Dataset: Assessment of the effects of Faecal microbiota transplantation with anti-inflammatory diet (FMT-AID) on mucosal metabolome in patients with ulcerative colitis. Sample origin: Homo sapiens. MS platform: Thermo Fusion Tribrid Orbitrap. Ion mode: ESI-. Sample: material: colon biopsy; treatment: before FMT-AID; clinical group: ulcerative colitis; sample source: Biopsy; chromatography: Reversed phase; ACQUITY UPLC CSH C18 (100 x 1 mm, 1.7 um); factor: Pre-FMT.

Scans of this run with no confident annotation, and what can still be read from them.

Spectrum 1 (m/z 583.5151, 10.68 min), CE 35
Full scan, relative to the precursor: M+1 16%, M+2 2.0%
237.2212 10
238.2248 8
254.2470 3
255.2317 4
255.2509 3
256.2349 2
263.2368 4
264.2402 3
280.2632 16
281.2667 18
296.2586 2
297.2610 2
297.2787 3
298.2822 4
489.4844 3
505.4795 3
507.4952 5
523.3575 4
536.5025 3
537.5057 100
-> Ion formula C35H68NO5-; adduct and structure open. What was isolated is the M+1 isotope of that ion.

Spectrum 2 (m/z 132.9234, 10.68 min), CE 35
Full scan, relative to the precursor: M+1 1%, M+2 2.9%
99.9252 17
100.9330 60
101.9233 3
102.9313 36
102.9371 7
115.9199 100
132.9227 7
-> Likely inorganic or metal-containing ion. (p = 0.80)

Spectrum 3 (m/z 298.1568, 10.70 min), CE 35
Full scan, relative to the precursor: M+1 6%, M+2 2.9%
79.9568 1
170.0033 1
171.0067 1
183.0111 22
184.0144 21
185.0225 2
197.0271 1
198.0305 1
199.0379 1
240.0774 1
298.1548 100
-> Ion formula C16H25O3S-; adduct and structure open. What was isolated is the M+1 isotope of that ion.

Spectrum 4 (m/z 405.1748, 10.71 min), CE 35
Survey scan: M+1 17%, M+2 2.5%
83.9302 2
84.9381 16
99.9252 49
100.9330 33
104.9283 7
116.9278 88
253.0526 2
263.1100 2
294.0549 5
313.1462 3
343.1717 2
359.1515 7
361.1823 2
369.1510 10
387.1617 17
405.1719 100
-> Precursor loses H2O to 387.1617, 2 H2O to 369.1510.

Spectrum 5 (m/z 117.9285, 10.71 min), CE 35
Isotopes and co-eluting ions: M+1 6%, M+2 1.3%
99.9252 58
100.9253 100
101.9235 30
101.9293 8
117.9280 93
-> Likely inorganic or metal-containing ion. This scan alone may not settle the call. (p = 0.78)

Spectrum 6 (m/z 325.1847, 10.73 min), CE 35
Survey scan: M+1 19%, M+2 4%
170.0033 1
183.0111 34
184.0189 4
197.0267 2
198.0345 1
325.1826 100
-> [M-H]- of C18H30O3S; a weak lead is 4-dodecan-6-ylbenzenesulfonic acid, CCCCCCC(CCCCC)c1ccc(S(=O)(=O)O)cc1 or something close to it. (p = 0.52).
Peak formulas, by exact mass: m/z 183.0111 C8H7O3S-; m/z 184.0189 C8H8O3S-•; m/z 197.0267 C9H9O3S-; m/z 325.1826 C18H29O3S- precursor
Candidates for C18H30O3S [M-H]-, with the chance of each: 4-dodecan-3-ylbenzenesulfonic acid, CCCCCCCCCC(CC)c1ccc(S(=O)(=O)O)cc1 (30%); 4-dodecan-2-ylbenzenesulfonic acid, CCCCCCCCCCC(C)c1ccc(S(=O)(=O)O)cc1 (9%); 4-dodecan-6-ylbenzenesulfonic acid, CCCCCCC(CCCCC)c1ccc(S(=O)(=O)O)cc1 (3%); 4-(4,6,8-trimethylnonan-3-yl)benzenesulfonic acid, CCC(c1ccc(S(=O)(=O)O)cc1)C(C)CC(C)CC(C)C (3%); not listed (55%)

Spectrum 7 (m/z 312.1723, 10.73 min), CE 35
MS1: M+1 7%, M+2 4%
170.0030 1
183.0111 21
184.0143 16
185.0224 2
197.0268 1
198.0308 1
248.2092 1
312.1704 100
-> Likely formula C17H28O3S ([M-H]-, ion C17H27O3S-). Likely class: Benzene and substituted derivatives. What was isolated is the M+1 isotope of that ion. (p = 0.93)

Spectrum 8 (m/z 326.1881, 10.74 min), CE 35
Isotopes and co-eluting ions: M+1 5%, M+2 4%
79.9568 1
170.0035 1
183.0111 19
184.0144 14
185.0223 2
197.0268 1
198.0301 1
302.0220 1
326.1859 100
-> Likely formula C18H30O3S ([M-H]-, ion C18H29O3S-). Likely class: Benzene and substituted derivatives. What was isolated is the M+1 isotope of that ion. (p = 0.93)

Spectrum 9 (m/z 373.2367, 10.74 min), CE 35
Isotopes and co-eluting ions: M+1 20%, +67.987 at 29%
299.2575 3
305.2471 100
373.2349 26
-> A weak lead: FA 20:3, C20H34O2, [M-H+HCOONa]-. Another ion of the same compound would help confirm this. (p = 0.60).
Peak formulas, by exact mass: m/z 305.2471 C20H33O2-; m/z 373.2349 C21H34NaO4- precursor

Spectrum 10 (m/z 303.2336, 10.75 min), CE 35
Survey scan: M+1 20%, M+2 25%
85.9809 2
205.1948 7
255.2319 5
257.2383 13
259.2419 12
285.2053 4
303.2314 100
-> Ion formula C20H31O2-; adduct and structure open.

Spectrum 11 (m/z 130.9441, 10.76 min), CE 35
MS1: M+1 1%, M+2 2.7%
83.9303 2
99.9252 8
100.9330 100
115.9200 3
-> Likely inorganic or metal-containing ion. (p = 0.80)

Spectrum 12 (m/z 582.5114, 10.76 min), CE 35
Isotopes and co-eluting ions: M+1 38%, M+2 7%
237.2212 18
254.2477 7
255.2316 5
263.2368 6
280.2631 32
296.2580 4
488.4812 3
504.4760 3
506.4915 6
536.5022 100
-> Probably Cer 34:1;O2, C34H67NO3, as [M+HCOO]-. (p = 0.88).
Peak formulas, by exact mass: m/z 237.2212 C16H29O-; m/z 254.2477 C16H32NO-; m/z 255.2316 C16H31O2-; m/z 263.2368 C18H31O-; m/z 280.2631 C18H34NO-; m/z 296.2580 C18H34NO2-; m/z 506.4915 C33H64NO2-; m/z 536.5022 C34H66NO3-

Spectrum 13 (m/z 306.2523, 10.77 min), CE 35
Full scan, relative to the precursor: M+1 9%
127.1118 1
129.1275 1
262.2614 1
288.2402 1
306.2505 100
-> Ion formula C20H33O2-; adduct and structure open. What was isolated is the M+1 isotope of that ion.

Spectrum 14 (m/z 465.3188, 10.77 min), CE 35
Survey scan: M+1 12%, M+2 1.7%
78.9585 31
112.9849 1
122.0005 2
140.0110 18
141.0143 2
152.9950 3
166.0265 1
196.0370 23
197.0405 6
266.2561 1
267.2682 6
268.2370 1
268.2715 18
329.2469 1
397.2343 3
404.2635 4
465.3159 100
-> Ion formula C23H47NO6P-; adduct and structure open. What was isolated is the M+1 isotope of that ion. (p = 0.98)

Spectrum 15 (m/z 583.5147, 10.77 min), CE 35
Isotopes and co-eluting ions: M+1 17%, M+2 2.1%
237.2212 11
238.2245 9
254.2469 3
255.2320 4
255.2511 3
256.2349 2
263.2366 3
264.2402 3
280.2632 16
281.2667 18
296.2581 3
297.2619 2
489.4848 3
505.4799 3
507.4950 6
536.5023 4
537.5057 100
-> Ion formula C35H68NO5-; adduct and structure open. What was isolated is the M+1 isotope of that ion.

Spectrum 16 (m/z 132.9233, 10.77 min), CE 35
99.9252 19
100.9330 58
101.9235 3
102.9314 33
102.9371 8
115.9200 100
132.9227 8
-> Likely inorganic or metal-containing ion. (p = 0.80)

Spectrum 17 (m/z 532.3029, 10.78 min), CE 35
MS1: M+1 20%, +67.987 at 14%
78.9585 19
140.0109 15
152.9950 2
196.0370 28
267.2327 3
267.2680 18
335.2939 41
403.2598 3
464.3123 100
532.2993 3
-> A weak lead: LPE O-18:1, C23H48NO6P, [M-H+HCOONa]-. Another ion of the same compound would help confirm this. (p = 0.57).
Peak formulas, by exact mass: m/z 78.9585 O3P-; m/z 267.2680 C18H35O-; m/z 335.2939 C22H39O2-; m/z 464.3123 C23H47NO6P-; m/z 532.2993 C24H48NNaO8P- precursor

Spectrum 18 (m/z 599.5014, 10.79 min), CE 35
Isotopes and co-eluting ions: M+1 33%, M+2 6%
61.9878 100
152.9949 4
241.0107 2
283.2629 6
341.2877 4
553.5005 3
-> Tentative formulas, best first: C34H67N2O6- (64% of fragment height).

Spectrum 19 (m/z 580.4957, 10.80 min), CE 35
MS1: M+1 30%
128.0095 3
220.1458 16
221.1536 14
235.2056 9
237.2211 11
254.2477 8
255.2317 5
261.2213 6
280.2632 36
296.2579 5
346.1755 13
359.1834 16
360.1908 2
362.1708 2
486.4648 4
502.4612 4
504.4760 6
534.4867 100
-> Probably Cer 34:2;O2, C34H65NO3, as [M+HCOO]-. (p = 0.79).
Peak formulas, by exact mass: m/z 220.1458 C14H20O2-•; m/z 221.1536 C14H21O2-; m/z 235.2056 C16H27O-; m/z 237.2211 C16H29O-; m/z 254.2477 C16H32NO-; m/z 255.2317 C16H31O2-; m/z 261.2213 C18H29O-; m/z 280.2632 C18H34NO-; m/z 296.2579 C18H34NO2-; m/z 486.4648 C33H60NO-; m/z 504.4760 C33H62NO2-; m/z 534.4867 C34H64NO3-

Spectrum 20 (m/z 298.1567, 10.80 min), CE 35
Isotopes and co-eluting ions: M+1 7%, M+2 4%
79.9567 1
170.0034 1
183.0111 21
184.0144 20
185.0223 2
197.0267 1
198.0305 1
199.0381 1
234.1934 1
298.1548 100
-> Ion formula C16H25O3S-; adduct and structure open. What was isolated is the M+1 isotope of that ion.

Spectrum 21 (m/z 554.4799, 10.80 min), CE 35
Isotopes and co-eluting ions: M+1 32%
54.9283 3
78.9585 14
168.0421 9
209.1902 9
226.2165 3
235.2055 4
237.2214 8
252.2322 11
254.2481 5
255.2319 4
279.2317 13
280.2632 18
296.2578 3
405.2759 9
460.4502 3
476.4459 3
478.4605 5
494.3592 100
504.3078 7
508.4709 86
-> Ion formula C33H64NO5-; adduct and structure open. (p = 0.99).
Peak formulas, by exact mass: m/z 209.1902 C14H25O-; m/z 235.2055 C16H27O-; m/z 237.2214 C16H29O-; m/z 252.2322 C16H30NO-; m/z 254.2481 C16H32NO-; m/z 279.2317 C18H31O2-; m/z 280.2632 C18H34NO-; m/z 478.4605 C31H60NO2-; m/z 508.4709 C32H62NO3-

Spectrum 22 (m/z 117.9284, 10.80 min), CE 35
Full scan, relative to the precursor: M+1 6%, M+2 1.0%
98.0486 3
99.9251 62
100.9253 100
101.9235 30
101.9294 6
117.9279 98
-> Likely inorganic or metal-containing ion. This scan alone may not settle the call. (p = 0.78)
